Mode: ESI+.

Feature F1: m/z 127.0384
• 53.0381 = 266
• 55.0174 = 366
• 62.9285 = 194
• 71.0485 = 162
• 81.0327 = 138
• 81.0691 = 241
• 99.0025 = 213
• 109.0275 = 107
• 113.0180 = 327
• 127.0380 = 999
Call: Precursor loses H2O to 109.0275, CH2O2 to 81.0327, C2H2O3 to 53.0381. Small ions: 109.0275 C6H5O2+, 81.0327 C5H5O+, 71.0485 C4H7O+, 55.0174 C3H3O+, 53.0381 C4H5+. No confident formula. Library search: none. Eluted at 1022 s.

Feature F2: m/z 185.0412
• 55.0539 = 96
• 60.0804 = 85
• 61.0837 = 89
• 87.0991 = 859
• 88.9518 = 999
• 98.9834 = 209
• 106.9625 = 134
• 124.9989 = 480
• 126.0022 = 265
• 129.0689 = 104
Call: Small ions: 55.0539 C4H7+. No confident formula. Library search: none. Eluted at 1022 s.

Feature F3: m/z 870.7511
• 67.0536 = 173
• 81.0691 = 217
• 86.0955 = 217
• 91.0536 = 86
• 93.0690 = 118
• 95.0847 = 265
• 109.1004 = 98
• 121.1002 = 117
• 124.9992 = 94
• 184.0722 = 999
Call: Small ions: 121.1002 C9H13+, 109.1004 C8H13+, 95.0847 C7H11+, 93.0690 C7H9+, 91.0536 C7H7+, 86.0955 C5H12N+, 81.0691 C6H9+, 67.0536 C5H7+. No confident formula. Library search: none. Eluted at 1022 s.

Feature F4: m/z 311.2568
• 55.0538 = 717 = C4H7+
• 57.0331 = 524 = C3H5O+
• 57.0694 = 373 = C4H9+
• 67.0536 = 360 = C5H7+
• 69.0693 = 925 = C5H9+
• 81.0692 = 513 = C6H9+
• 83.0848 = 634 = C6H11+
• 95.0848 = 443 = C7H11+
• 142.9376 = 999
• 311.2564 = 559 = precursor
Call: Ion formula C19H35O3+; adduct and structure open. Class: Glycerolipids. Eluted at 1022 s.

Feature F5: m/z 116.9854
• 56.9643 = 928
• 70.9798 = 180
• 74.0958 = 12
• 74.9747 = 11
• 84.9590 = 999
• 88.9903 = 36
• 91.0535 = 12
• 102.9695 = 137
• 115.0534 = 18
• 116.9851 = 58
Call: Likely inorganic or metal-containing ion. Eluted at 1024 s.

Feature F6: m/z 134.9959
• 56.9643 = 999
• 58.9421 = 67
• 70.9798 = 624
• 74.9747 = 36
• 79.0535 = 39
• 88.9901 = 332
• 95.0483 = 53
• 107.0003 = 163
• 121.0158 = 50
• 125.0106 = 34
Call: Probably not a sample metabolite as such: calcium adduct ion, CaC2H7O4+. Eluted at 1024 s.

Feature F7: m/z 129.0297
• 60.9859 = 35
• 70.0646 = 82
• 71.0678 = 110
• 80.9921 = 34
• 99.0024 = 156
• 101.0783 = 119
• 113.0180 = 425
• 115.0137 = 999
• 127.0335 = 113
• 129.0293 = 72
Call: Probably not a sample metabolite as such: magnesium adduct ion, MgC6H5N2+. Eluted at 1024 s.

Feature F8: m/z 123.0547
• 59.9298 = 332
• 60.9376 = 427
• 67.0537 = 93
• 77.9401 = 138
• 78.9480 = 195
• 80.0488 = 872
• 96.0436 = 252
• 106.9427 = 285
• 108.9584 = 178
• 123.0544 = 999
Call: Best structure, with high confidence: Nicotinamide, NC(=O)c1cccnc1 (C6H6N2O, [M+H]+). Eluted at 1024 s.

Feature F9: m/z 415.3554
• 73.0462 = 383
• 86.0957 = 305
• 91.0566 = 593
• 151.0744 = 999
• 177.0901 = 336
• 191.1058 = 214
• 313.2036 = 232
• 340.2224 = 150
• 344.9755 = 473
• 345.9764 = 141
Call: Small ions: 151.0744 C9H11O2+, 86.0957 C5H12N+. No confident formula. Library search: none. Eluted at 1025 s.

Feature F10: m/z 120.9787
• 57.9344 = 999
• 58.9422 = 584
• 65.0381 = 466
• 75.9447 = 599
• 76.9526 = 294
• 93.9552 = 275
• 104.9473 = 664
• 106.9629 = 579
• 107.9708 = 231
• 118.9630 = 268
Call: Likely inorganic or metal-containing ion. Eluted at 1026 s.

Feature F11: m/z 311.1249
• 55.0538 = 772 = C4H7+
• 57.0331 = 596 = C3H5O+
• 57.0694 = 450 = C4H9+
• 67.0537 = 453 = C5H7+
• 69.0693 = 999 = C5H9+
• 81.0692 = 603 = C6H9+
• 83.0848 = 718 = C6H11+
• 95.0848 = 608 = C7H11+
• 97.1004 = 470 = C7H13+
• 142.9376 = 846 = C2H4ClOS2+
Call: Best ion formula, uncertain: C14H28ClOS2+. A better scan would help confirm this. Eluted at 1026 s.

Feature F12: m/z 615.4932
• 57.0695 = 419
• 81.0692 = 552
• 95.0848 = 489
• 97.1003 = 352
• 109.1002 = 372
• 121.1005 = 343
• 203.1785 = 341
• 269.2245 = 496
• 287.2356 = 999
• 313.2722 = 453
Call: Small ions: 121.1005 C9H13+, 109.1002 C8H13+, 97.1003 C7H13+, 95.0848 C7H11+, 81.0692 C6H9+, 57.0695 C4H9+. Candidate ion formulas, none certain: C34H67N2O7+ (score 0.18, explains 89%). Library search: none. Eluted at 1026 s.

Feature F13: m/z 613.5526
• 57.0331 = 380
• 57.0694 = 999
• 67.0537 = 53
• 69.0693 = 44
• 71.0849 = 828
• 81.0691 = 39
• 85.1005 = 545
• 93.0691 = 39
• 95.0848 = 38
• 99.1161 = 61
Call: Candidate ion formulas, none certain: C41H73O3+ (score 0.88, explains 100%). Top candidate: [M+H]+ of C41H72O3. If C41H73O3+: fragments: 99.1161 C7H15+, 85.1005 C6H13+, 71.0849 C5H11+, 69.0693 C5H9+, 67.0537 C5H7+, 57.0694 C4H9+, 57.0331 C3H5O+. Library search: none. Eluted at 1026 s.

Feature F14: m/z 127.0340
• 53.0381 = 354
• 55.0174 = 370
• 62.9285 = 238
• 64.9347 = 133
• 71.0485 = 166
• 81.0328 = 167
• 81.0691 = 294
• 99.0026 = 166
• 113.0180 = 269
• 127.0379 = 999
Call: Precursor loses C2H4 to 99.0026. Small ions: 71.0485 C4H7O+. No confident formula. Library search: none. Eluted at 1028 s.

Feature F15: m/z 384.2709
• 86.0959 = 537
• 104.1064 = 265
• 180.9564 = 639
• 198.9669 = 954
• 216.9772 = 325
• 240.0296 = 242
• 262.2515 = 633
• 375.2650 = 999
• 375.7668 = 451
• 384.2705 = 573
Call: Small ions: 104.1064 C5H14NO+, 86.0959 C5H12N+. No confident formula. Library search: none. Eluted at 1029 s.

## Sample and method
Source: Homo sapiens
MS platform: Orbitrap Fusion Lumos
Preparation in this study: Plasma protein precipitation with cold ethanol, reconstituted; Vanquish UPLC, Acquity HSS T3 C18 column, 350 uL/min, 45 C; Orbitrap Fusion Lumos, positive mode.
Run details: method: C18 HSS T3, positive mode; extract: cold ethanol protein precipitation; material: plasma (NIST RM 8231 suite); group: suite 3 material B
Dataset: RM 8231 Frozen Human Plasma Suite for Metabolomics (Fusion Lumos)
